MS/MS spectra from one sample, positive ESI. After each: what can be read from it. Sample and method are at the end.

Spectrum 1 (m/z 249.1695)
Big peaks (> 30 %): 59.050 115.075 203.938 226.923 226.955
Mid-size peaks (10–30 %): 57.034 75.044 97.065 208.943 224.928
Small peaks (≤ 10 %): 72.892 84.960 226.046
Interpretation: Best ion formula, uncertain: C12H25O5+. Another ion of the same compound would help confirm this. (p = 0.87). RT = 3.9 min.
Fragment ions: 115.075: C6H11O2+ loss of C6H14O3 | 97.065: C6H9O+ loss of C6H16O4 | 75.044: C3H7O2+ loss of C9H18O3 | 59.050: C3H7O+ loss of C9H18O4 | 57.034: C3H5O+ loss of C9H20O4

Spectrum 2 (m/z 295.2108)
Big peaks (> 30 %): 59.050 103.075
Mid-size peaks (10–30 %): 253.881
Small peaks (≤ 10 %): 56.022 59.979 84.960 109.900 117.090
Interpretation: Ion C14H31O6+, likely [M+H]+ of C14H30O6; structure open. This scan alone may not settle the call. (p = 0.90). RT = 4.1 min.
Fragment ions: 103.075: C5H11O2+ loss of C9H20O4 | 59.050: C3H7O+
Candidates for C14H30O6 [M+H]+, with the chance of each: 7% COCCOCCCOCCCOCCOCCOC (in silico) | 5% CC(O)COCC(C)OCCOC(C)COCC(C)O | 4% CC(O)COC(C)COCCOCC(C)OCC(C)O | 3% OCCCOCCCOCCCOCCOCCCO (in silico) | 81% none of these

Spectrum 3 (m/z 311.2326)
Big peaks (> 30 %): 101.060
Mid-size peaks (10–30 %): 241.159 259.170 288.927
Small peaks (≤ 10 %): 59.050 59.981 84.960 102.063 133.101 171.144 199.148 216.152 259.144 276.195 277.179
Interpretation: Ion C17H31N2O3+, likely [M+H]+ of C17H30N2O3; structure open. (p = 0.79). RT = 4.8 min.
Fragment ions: 276.195: C17H26NO2+ loss of H2O + NH3 | 199.148: C15H19+ loss of C2H12N2O3 | 133.101: C10H13+ loss of C7H18N2O3 | 101.060: C5H9O2+ | 59.050: C3H7O+

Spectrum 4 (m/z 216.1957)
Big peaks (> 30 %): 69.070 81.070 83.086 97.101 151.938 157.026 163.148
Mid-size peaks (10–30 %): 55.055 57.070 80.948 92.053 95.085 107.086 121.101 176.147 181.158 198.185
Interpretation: The ion is C12H26NO2+. (p = 1.00). RT = 5.0 min.
Fragment ions: 198.185: C12H24NO+ loss of H2O | 181.158: C12H21O+ loss of H2O + NH3 | 163.148: C12H19+ loss of 2 H2O + NH3 | 121.101: C9H13+ loss of C3H13NO2 | 107.086: C8H11+ loss of C4H15NO2 | 97.101: C7H13+ loss of C5H13NO2 | 95.085: C7H11+ loss of C5H15NO2 | 83.086: C6H11+ loss of C6H15NO2 | 81.070: C6H9+ loss of C6H17NO2 | 69.070: C5H9+ loss of C7H17NO2 | 57.070: C4H9+ loss of C8H17NO2 | 55.055: C4H7+ loss of C8H19NO2

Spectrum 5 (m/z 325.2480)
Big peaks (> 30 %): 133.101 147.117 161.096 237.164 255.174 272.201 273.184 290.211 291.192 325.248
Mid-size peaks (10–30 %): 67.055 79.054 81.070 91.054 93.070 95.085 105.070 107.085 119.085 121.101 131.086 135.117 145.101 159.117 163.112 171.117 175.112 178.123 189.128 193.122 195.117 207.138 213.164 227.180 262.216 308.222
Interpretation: Best ion formula, uncertain: C18H33N2O3+. The call may need more than this one scan. (p = 0.55). RT = 5.1 min.
Fragment ions: 325.248: C18H33N2O3+ (precursor) | 308.222: C18H30NO3+ loss of NH3 | 290.211: C18H28NO2+ loss of H2O + NH3 | 272.201: C18H26NO+ loss of 2 H2O + NH3 | 262.216: C17H28NO+ loss of CH5NO2 | 227.180: C17H23+ loss of CH10N2O3 | 213.164: C16H21+ loss of C2H12N2O3 | 207.138: C13H19O2+ loss of C5H14N2O | 193.122: C12H17O2+ loss of C6H16N2O | 178.123: C11H16NO+ loss of C7H17NO2 | 175.112: C12H15O+ loss of C6H18N2O2 | 171.117: C13H15+ loss of C5H18N2O3 | 163.112: C11H15O+ loss of C7H18N2O2 | 161.096: C11H13O+ loss of C7H20N2O2 | 159.117: C12H15+ loss of C6H18N2O3 | 147.117: C11H15+ loss of C7H18N2O3 | 145.101: C11H13+ loss of C7H20N2O3 | 135.117: C10H15+ loss of C8H18N2O3 | 133.101: C10H13+ loss of C8H20N2O3 | 131.086: C10H11+ loss of C8H22N2O3 | 121.101: C9H13+ | 119.085: C9H11+ | 107.085: C8H11+ | 105.070: C8H9+ | 95.085: C7H11+ | 93.070: C7H9+ | 91.054: C7H7+ | 81.070: C6H9+ | 79.054: C6H7+ | 67.055: C5H7+

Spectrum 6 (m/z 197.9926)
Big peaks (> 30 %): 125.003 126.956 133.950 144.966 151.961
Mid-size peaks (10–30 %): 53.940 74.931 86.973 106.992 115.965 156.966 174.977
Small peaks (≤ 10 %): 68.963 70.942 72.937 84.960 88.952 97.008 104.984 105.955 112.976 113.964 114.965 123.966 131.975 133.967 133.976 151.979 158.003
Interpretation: Likely inorganic or metal-containing ion. (p = 0.80). RT = 6.7 min

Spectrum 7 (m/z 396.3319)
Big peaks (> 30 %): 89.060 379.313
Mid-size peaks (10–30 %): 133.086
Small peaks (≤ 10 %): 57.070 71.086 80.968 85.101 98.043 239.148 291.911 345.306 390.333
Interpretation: Ion C20H46NO6+, likely [M+NH4]+ of C20H42O6; structure open. Some main peaks are unassigned, so the spectrum may be mixed. RT = 7.1 min

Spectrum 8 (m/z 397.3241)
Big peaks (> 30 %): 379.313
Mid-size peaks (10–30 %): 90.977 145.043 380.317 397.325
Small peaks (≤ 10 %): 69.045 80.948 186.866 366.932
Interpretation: Ranked ion formulas (unconfirmed): C23H45N2OS+, score 0.37. Losses from the precursor: H2O to 379.313. RT = 7.7 min

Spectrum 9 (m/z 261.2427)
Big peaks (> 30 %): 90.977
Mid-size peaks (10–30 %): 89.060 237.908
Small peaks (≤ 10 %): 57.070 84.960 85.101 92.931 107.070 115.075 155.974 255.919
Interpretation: Best ion formula, uncertain: C15H33O3+. Some main peaks are unassigned, so the spectrum may be mixed. RT = 7.8 min

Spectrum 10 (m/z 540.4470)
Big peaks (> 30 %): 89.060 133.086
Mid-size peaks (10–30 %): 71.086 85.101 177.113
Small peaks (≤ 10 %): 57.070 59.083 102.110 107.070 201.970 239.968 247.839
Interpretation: Ion C28H62NO8+, likely [M+NH4]+ of C28H58O8; structure open. (p = 0.89). RT = 8.9 min.
Fragment ions: 107.070: C4H11O3+ | 85.101: C6H13+ | 71.086: C5H11+ | 57.070: C4H9+
Candidates for C28H58O8 [M+NH4]+, with the chance of each: 38% CCCCCCCCCCCCCCOCCOCCOCCOCCOCCOCCOCCO | 8% CCCCCCCCCCCCC(C)OCCOCCOCCOCCOCCOCCOCCO (in silico) | 54% none of these

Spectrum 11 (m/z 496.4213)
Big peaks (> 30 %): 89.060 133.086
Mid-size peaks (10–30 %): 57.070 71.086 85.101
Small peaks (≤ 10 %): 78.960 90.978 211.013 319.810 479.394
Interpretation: [M+NH4]+ of C26H54O7; a weak lead is 3,6,9,12,15,18-Hexaoxadotriacontan-1-ol, CCCCCCCCCCCCCCOCCOCCOCCOCCOCCOCCO or something close to it. (p = 0.57). RT = 8.9 min.
Fragment ions: 479.394: C26H55O7+ loss of NH3 | 85.101: C6H13+ | 71.086: C5H11+ | 57.070: C4H9+
Candidates for C26H54O7 [M+NH4]+, with the chance of each: 57% 3,6,9,12,15,18-Hexaoxadotriacontan-1-ol, CCCCCCCCCCCCCCOCCOCCOCCOCCOCCOCCO | 43% none of these

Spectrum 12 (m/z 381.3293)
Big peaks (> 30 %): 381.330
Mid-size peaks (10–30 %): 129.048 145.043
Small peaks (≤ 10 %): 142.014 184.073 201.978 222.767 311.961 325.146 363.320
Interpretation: Losses from the precursor: H2O to 363.320. RT = 9.2 min

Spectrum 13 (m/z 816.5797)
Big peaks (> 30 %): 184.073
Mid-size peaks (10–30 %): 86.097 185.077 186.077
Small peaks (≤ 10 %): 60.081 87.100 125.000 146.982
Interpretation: Best ion formula, uncertain: C44H83NO10P+. (p = 0.81). RT = 9.5 min.
Fragment ions: 184.073: C5H15NO4P+ | 125.000: C2H6O4P+ | 86.097: C5H12N+

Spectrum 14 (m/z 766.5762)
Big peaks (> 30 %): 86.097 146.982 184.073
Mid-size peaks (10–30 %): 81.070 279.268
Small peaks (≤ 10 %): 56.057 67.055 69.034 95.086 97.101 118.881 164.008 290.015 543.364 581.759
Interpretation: The ion is C44H81NO7P+. This scan alone may not settle the call. (p = 0.91). RT = 9.7 min.
Fragment ions: 279.268: C19H35O+ | 184.073: C5H15NO4P+ | 97.101: C7H13+ | 95.086: C7H11+ | 86.097: C5H12N+ | 81.070: C6H9+ | 69.034: C4H5O+ | 67.055: C5H7+

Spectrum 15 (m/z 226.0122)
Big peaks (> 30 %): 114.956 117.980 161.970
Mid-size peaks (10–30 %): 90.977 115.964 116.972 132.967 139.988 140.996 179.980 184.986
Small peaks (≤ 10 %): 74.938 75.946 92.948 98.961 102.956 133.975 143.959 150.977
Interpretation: Likely inorganic or metal-containing ion. (p = 0.80). RT = 10.7 min

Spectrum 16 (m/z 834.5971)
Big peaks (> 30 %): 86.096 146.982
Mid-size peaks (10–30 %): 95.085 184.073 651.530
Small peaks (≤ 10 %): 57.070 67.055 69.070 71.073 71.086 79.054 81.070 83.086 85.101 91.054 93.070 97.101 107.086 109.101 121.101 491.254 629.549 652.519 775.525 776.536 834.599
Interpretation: Ion C46H86NNaO8P+, likely [M+Na]+ of C46H86NO8P; structure open. (p = 0.83). RT = 12.8 min.
Fragment ions: 834.599: C46H86NNaO8P+ (precursor) | 775.525: C43H77NaO8P+ loss of C3H9N | 146.982: C2H5NaO4P+ | 95.085: C7H11+ | 93.070: C7H9+ | 86.096: C5H12N+ | 85.101: C6H13+ | 81.070: C6H9+ | 79.054: C6H7+ | 71.086: C5H11+ | 67.055: C5H7+ | 57.070: C4H9+

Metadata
Instrument: Q Exactive
Run type: pooled QC
Method: Kinetex 1.7 um C18
Project: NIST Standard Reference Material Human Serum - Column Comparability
